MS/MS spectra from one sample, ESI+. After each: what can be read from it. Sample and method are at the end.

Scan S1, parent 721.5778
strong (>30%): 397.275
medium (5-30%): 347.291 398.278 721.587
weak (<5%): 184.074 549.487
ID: Ion formula probably C42H82NaO5S+. This ion alone may not settle the call. Observed at 23.0 min.
Peak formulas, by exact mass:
- 721.587 precursor
- 397.275 C21H42NaO3S+

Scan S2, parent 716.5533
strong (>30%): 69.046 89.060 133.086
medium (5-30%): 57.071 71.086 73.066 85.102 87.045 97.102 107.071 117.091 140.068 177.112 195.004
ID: Likely formula C36H74O12 ([M+NH4]+, ion C36H78NO12+). Observed at 23.2 min.
Structure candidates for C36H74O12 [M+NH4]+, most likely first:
- CCCCCCCCCCCCCCOCCOCCOCCOCCOCCOCCOCCOCCOCCOCCOCCO: 0.19
- not listed: 0.81
Peak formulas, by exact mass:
- 177.112 C8H17O4+
- 133.086 C6H13O3+
- 117.091 C6H13O2+
- 107.071 C4H11O3+
- 97.102 C7H13+
- 89.060 C4H9O2+
- 87.045 C4H7O2+
- 85.102 C6H13+
- 73.066 C4H9O+
- 71.086 C5H11+
- 57.071 C4H9+

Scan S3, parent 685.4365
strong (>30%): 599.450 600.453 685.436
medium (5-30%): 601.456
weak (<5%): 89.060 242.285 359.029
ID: Ion formula probably C42H63NaO4P+. This ion alone may not settle the call. Observed at 23.2 min.

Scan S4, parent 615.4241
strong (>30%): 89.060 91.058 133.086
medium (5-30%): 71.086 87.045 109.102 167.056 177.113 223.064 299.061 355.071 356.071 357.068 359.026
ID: Tentatively CC(O)CCCCCCCCCCCCCCCCCCCCCC(O)CCOC1OC(CO)C(O)C(O)C1O or a related isomer (C32H64O8, [M+K]+). This ion alone may not settle the call. Observed at 23.2 min.
Peak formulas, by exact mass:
- 167.056 C5H11O6+
- 109.102 C8H13+
- 87.045 C4H7O2+
- 71.086 C5H11+

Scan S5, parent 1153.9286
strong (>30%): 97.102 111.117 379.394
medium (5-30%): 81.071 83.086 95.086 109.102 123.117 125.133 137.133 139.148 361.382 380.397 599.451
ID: Ion formula probably C64H129O16+. Observed at 23.1 min.
Structure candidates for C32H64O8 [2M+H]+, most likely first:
- CC(O)CCCCCCCCCCCCCCCCCCCCCC(O)CCOC1OC(CO)C(O)C(O)C1O: 0.30
- not listed: 0.70
Peak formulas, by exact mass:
- 379.394 C26H51O+
- 361.382 C26H49+
- 139.148 C10H19+
- 137.133 C10H17+
- 125.133 C9H17+
- 123.117 C9H15+
- 111.117 C8H15+
- 109.102 C8H13+
- 97.102 C7H13+
- 95.086 C7H11+
- 83.086 C6H11+
- 81.071 C6H9+

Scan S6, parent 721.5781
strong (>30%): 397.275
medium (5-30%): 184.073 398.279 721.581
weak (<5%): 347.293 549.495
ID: Ion formula probably C42H82NaO5S+. This ion alone may not settle the call. Observed at 23.2 min.
Peak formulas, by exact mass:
- 721.581 precursor
- 397.275 C21H42NaO3S+
- 347.293 C21H40NaO2+

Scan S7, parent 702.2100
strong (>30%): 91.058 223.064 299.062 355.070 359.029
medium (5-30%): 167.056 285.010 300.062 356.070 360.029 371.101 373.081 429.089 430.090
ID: Likely siloxane background ion. Observed at 23.1 min.

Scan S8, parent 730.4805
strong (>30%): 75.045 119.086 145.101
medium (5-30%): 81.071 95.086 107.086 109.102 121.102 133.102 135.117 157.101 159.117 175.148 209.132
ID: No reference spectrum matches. Candidate ion formulas, none certain: C42H69NO7P+ (score 0.17, explains 100%). By mass alone: 159.117 C12H15+, 157.101 C12H13+, 145.101 C11H13+, 135.117 C10H15+, 133.102 C10H13+, 121.102 C9H13+, 119.086 C9H11+, 109.102 C8H13+, 107.086 C8H11+, 95.086 C7H11+, 81.071 C6H9+, 75.045 C3H7O2+. Observed at 23.0 min.

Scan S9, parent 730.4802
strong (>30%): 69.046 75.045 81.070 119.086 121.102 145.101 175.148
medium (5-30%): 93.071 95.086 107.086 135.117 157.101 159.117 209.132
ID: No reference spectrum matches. No formula scored well. By mass alone: 159.117 C12H15+, 157.101 C12H13+, 145.101 C11H13+, 135.117 C10H15+, 121.102 C9H13+, 119.086 C9H11+, 107.086 C8H11+, 95.086 C7H11+, 93.071 C7H9+, 81.070 C6H9+, 75.045 C3H7O2+, 69.046 C3H5N2+. Observed at 23.1 min.

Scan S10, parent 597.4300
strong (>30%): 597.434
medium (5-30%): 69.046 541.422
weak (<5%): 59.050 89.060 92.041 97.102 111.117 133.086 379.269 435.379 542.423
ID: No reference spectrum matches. No formula scored well. By mass alone: 69.046 C3H5N2+, 59.050 C3H7O+. Observed at 23.0 min.

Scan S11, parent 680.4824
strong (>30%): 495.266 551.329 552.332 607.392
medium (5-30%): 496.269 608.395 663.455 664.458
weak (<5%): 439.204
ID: Likely Tris(2,4-di-tert-butylphenyl)phosphate, CC(C)(C)c1ccc(OP(=O)(Oc2ccc(C(C)(C)C)cc2C(C)(C)C)Oc2ccc(C(C)(C)C)cc2C(C)(C)C)c(C(C)(C)C)c1 (C42H63O4P, [M+NH4]+). Observed at 23.1 min.
Structure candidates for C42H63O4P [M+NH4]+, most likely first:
- Tris(2,4-di-tert-butylphenyl)phosphate, CC(C)(C)c1ccc(OP(=O)(Oc2ccc(C(C)(C)C)cc2C(C)(C)C)Oc2ccc(C(C)(C)C)cc2C(C)(C)C)c(C(C)(C)C)c1: 0.80
- not listed: 0.20
Peak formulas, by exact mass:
- 663.455 C42H64O4P+ (loss of NH3)
- 607.392 C38H56O4P+ (loss of C4H11N)
- 551.329 C34H48O4P+
- 495.266 C30H40O4P+

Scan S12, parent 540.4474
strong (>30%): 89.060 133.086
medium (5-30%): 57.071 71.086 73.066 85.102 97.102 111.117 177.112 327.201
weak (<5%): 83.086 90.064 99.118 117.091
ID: Tentatively CCCCCCCCCCCCCCOCCOCCOCCOCCOCCOCCOCCO or a related isomer (C28H58O8, [M+NH4]+). Observed at 23.1 min.
Structure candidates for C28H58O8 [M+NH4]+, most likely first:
- CCCCCCCCCCCCCCOCCOCCOCCOCCOCCOCCOCCO: 0.54
- not listed: 0.46
Peak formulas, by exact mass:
- 327.201 C14H31O8+
- 111.117 C8H15+
- 97.102 C7H13+
- 85.102 C6H13+
- 73.066 C4H9O+
- 71.086 C5H11+
- 57.071 C4H9+

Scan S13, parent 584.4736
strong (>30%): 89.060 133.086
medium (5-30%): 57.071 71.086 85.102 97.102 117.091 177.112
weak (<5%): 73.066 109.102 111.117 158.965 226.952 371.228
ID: Tentatively CCCCCCCCCCCCCCOCCOCCOCCOCCOCCOCCOCCOCCO or a related isomer (C30H62O9, [M+NH4]+). Observed at 23.2 min.
Structure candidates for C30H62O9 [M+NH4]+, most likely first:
- CCCCCCCCCCCCCCOCCOCCOCCOCCOCCOCCOCCOCCO: 0.34
- not listed: 0.66
Peak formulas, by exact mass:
- 177.112 C8H17O4+
- 133.086 C6H13O3+
- 117.091 C6H13O2+
- 111.117 C8H15+
- 109.102 C8H13+
- 97.102 C7H13+
- 89.060 C4H9O2+
- 85.102 C6H13+
- 73.066 C4H9O+
- 71.086 C5H11+
- 57.071 C4H9+

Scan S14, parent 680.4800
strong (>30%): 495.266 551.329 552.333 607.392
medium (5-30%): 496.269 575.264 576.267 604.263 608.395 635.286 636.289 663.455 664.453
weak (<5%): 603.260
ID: Likely Tris(2,4-di-tert-butylphenyl)phosphate, CC(C)(C)c1ccc(OP(=O)(Oc2ccc(C(C)(C)C)cc2C(C)(C)C)Oc2ccc(C(C)(C)C)cc2C(C)(C)C)c(C(C)(C)C)c1 (C42H63O4P, [M+NH4]+). Observed at 23.0 min.
Structure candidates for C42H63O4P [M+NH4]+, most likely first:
- Tris(2,4-di-tert-butylphenyl)phosphate, CC(C)(C)c1ccc(OP(=O)(Oc2ccc(C(C)(C)C)cc2C(C)(C)C)Oc2ccc(C(C)(C)C)cc2C(C)(C)C)c(C(C)(C)C)c1: 0.78
- not listed: 0.22
Peak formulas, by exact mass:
- 664.453 C41H63NO4P+ (loss of CH4)
- 663.455 C42H64O4P+ (loss of NH3)
- 607.392 C38H56O4P+ (loss of C4H11N)
- 551.329 C34H48O4P+
- 495.266 C30H40O4P+

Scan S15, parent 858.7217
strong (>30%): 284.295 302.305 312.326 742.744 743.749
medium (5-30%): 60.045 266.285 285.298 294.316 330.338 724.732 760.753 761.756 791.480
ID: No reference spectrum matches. No formula scored well. By mass alone: 60.045 C2H6NO+. Observed at 23.1 min.

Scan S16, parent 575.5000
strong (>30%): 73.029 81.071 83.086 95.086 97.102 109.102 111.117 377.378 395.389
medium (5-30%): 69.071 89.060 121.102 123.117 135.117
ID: Likely formula C37H68O5 ([M+H-H2O]+, ion C37H67O4+). Observed at 23.1 min.
Peak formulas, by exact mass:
- 395.389 C26H51O2+
- 377.378 C26H49O+
- 135.117 C10H15+
- 123.117 C9H15+
- 121.102 C9H13+
- 111.117 C8H15+
- 109.102 C8H13+
- 97.102 C7H13+
- 95.086 C7H11+
- 83.086 C6H11+
- 81.071 C6H9+
- 73.029 C3H5O2+
- 69.071 C5H9+

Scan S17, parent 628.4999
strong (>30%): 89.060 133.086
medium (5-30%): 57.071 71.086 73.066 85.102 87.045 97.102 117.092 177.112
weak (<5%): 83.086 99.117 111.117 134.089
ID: Likely formula C32H66O10 ([M+NH4]+, ion C32H70NO10+). Observed at 23.1 min.
Structure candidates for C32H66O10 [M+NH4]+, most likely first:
- CCCCCCCCCCCCCCOCCOCCOCCOCCOCCOCCOCCOCCOCCO: 0.30
- not listed: 0.70
Peak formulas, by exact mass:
- 177.112 C8H17O4+
- 133.086 C6H13O3+
- 117.092 C6H13O2+
- 111.117 C8H15+
- 97.102 C7H13+
- 89.060 C4H9O2+
- 87.045 C4H7O2+
- 85.102 C6H13+
- 83.086 C6H11+
- 73.066 C4H9O+
- 71.086 C5H11+
- 57.071 C4H9+

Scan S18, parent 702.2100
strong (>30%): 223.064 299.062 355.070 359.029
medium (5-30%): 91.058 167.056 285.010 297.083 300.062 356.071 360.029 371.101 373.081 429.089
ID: Likely siloxane background ion. Observed at 23.2 min.

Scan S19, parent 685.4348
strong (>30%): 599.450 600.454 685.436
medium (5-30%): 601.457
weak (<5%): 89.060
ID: The ion is C42H63NaO4P+. This ion alone may not settle the call. Observed at 23.0 min.

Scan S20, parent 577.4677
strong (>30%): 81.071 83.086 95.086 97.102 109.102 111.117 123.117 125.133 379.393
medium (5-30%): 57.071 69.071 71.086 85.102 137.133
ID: Likely CC(O)CCCCCCCCCCCCCCCCCCCCCC(O)CCOC1OC(CO)C(O)C(O)C1O or a close isomer (C32H64O8, [M+H]+). Observed at 23.0 min.
Structure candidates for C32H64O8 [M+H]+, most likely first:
- CC(O)CCCCCCCCCCCCCCCCCCCCCC(O)CCOC1OC(CO)C(O)C(O)C1O: 0.39
- not listed: 0.61
Peak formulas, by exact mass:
- 379.393 C26H51O+
- 137.133 C10H17+
- 125.133 C9H17+
- 123.117 C9H15+
- 111.117 C8H15+
- 109.102 C8H13+
- 97.102 C7H13+
- 95.086 C7H11+
- 85.102 C6H13+
- 83.086 C6H11+
- 81.071 C6H9+
- 71.086 C5H11+
- 69.071 C5H9+
- 57.071 C4H9+

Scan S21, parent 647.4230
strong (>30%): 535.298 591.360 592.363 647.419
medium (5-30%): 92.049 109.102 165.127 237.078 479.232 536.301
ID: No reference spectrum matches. No formula scored well. Losses from the precursor: C4H8 to 591.360. By mass alone: 109.102 C8H13+. Observed at 23.1 min.

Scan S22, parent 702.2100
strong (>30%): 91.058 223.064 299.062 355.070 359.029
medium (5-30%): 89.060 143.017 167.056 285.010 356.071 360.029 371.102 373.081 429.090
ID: Likely siloxane background ion. Observed at 23.0 min.

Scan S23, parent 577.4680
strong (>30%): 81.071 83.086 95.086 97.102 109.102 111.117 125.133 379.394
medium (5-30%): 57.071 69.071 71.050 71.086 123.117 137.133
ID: Likely CC(O)CCCCCCCCCCCCCCCCCCCCCC(O)CCOC1OC(CO)C(O)C(O)C1O or a close isomer (C32H64O8, [M+H]+). Class: Fatty Acyls. Observed at 23.1 min.
Structure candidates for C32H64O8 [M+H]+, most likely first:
- CC(O)CCCCCCCCCCCCCCCCCCCCCC(O)CCOC1OC(CO)C(O)C(O)C1O: 0.39
- not listed: 0.61
Peak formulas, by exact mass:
- 379.394 C26H51O+
- 137.133 C10H17+
- 125.133 C9H17+
- 123.117 C9H15+
- 111.117 C8H15+
- 109.102 C8H13+
- 97.102 C7H13+
- 95.086 C7H11+
- 83.086 C6H11+
- 81.071 C6H9+
- 71.086 C5H11+
- 71.050 C4H7O+
- 69.071 C5H9+
- 57.071 C4H9+

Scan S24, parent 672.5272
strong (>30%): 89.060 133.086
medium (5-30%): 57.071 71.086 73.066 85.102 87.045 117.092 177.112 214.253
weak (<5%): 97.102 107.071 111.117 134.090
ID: Tentatively CCCCCCCCCCCCCCOCCOCCOCCOCCOCCOCCOCCOCCOCCOCCO or a related isomer (C34H70O11, [M+NH4]+). Observed at 23.2 min.
Structure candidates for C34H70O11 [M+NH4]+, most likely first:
- CCCCCCCCCCCCCCOCCOCCOCCOCCOCCOCCOCCOCCOCCOCCO: 0.59
- not listed: 0.41
Peak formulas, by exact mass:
- 214.253 C14H32N+
- 177.112 C8H17O4+
- 133.086 C6H13O3+
- 117.092 C6H13O2+
- 111.117 C8H15+
- 97.102 C7H13+
- 89.060 C4H9O2+
- 87.045 C4H7O2+
- 85.102 C6H13+
- 73.066 C4H9O+
- 71.086 C5H11+
- 57.071 C4H9+

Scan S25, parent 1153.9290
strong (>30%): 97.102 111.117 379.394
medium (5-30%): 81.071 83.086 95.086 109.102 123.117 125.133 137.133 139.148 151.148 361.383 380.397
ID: Ion formula probably C64H129O16+. Observed at 23.0 min.
Structure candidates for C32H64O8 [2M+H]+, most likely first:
- CC(O)CCCCCCCCCCCCCCCCCCCCCC(O)CCOC1OC(CO)C(O)C(O)C1O: 0.30
- not listed: 0.70
Peak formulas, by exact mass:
- 379.394 C26H51O+
- 361.383 C26H49+
- 151.148 C11H19+
- 139.148 C10H19+
- 137.133 C10H17+
- 125.133 C9H17+
- 123.117 C9H15+
- 111.117 C8H15+
- 109.102 C8H13+
- 97.102 C7H13+
- 95.086 C7H11+
- 83.086 C6H11+
- 81.071 C6H9+

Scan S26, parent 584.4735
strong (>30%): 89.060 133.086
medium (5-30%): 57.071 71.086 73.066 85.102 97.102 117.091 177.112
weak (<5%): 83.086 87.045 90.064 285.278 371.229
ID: Tentatively CCCCCCCCCCCCCCOCCOCCOCCOCCOCCOCCOCCOCCO or a related isomer (C30H62O9, [M+NH4]+). Class: Organooxygen compounds. Observed at 23.1 min.
Structure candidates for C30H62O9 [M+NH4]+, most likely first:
- CCCCCCCCCCCCCCOCCOCCOCCOCCOCCOCCOCCOCCO: 0.60
- not listed: 0.40
Peak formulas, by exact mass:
- 177.112 C8H17O4+
- 133.086 C6H13O3+
- 117.091 C6H13O2+
- 97.102 C7H13+
- 89.060 C4H9O2+
- 87.045 C4H7O2+
- 85.102 C6H13+
- 83.086 C6H11+
- 73.066 C4H9O+
- 71.086 C5H11+
- 57.071 C4H9+

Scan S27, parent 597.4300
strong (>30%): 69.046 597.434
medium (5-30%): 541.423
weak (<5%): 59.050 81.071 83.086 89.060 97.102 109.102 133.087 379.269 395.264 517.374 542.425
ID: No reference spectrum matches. No formula scored well. By mass alone: 109.102 C8H13+, 89.060 C4H9O2+, 69.046 C3H5N2+. Observed at 23.1 min.

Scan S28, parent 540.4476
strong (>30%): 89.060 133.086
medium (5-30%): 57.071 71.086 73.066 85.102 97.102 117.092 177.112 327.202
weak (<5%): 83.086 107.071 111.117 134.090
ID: Tentatively CCCCCCCCCCCCCCOCCOCCOCCOCCOCCOCCOCCO or a related isomer (C28H58O8, [M+NH4]+). Observed at 23.2 min.
Structure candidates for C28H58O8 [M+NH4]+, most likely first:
- CCCCCCCCCCCCCCOCCOCCOCCOCCOCCOCCOCCO: 0.54
- not listed: 0.46
Peak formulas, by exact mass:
- 327.202 C14H31O8+
- 117.092 C6H13O2+
- 97.102 C7H13+
- 85.102 C6H13+
- 73.066 C4H9O+
- 71.086 C5H11+
- 57.071 C4H9+

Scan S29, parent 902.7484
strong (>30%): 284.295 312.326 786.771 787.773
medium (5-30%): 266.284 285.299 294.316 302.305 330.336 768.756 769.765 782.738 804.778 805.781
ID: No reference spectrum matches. No formula scored well. Losses from the precursor: H3PO4 to 804.778. Observed at 23.0 min.

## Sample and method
Organism or sample type: Nostoc punctiforme
Acquired on: Q Exactive
Study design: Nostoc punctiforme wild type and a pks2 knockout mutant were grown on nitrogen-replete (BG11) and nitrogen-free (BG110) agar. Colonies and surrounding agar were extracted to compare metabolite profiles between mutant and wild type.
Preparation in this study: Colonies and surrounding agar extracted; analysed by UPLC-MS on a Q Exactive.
Extract: colony and surrounding agar
Genotype: pks2 knockout
Strain: ATCC 29133 (PCC 73102)
Study: Nostoc punctiforme ATCC 29133
Repository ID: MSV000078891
